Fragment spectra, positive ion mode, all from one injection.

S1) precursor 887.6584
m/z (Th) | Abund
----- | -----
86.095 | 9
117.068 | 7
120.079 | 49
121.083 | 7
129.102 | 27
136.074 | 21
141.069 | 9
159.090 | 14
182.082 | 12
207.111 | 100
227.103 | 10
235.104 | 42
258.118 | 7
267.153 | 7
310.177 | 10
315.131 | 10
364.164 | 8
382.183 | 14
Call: Low-mass fragments fit 86.095 C5H12N+. Formula: undetermined. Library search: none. tR 5.1 min.

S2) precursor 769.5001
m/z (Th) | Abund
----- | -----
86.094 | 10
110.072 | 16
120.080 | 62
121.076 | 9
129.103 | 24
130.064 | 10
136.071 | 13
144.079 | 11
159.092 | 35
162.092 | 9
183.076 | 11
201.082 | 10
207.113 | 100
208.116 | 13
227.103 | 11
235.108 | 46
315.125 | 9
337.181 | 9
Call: Low-mass fragments fit 86.094 C5H12N+. Formula: undetermined. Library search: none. tR 4.9 min.

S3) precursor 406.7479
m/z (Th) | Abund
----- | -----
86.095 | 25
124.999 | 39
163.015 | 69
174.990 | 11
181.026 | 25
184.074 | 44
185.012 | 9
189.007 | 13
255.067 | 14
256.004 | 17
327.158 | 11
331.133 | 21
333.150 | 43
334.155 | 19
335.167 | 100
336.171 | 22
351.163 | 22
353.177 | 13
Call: Low-mass fragments fit 86.095 C5H12N+. Formula: undetermined. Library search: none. tR 12.3 min.

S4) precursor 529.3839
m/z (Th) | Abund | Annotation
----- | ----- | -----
123.115 | 34 | C9H15+
140.116 | 7 | 
140.142 | 100 | C9H18N+
141.149 | 6 | 
212.162 | 6 | C12H22NO2+
342.263 | 60 | C19H36NO4+ (loss of C9H17NO3)
343.271 | 13 | 
382.303 | 7 | 
482.381 | 62 | 
483.382 | 27 | 
484.378 | 6 | 
485.374 | 5 | 
529.387 | 97 | precursor
Call: Ion formula probably C28H53N2O7+. tR 5.3 min.

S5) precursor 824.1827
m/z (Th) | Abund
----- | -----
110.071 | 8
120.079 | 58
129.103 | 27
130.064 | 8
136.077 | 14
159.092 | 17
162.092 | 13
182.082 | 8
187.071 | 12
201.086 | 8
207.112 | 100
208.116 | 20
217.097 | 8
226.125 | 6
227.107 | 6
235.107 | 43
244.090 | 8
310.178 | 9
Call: Formula: undetermined. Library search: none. tR 5.1 min.

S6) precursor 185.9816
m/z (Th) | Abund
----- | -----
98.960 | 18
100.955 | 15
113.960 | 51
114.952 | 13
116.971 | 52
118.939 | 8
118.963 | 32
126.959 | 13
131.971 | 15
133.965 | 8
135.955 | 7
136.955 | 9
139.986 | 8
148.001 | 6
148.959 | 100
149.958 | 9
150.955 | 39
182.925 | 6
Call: Reads as inorganic or metal-containing ion. tR 12.5 min.

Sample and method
Species: Homo sapiens
MS platform: maXis
Material: plasma
Project: S aureus infection biomarkers
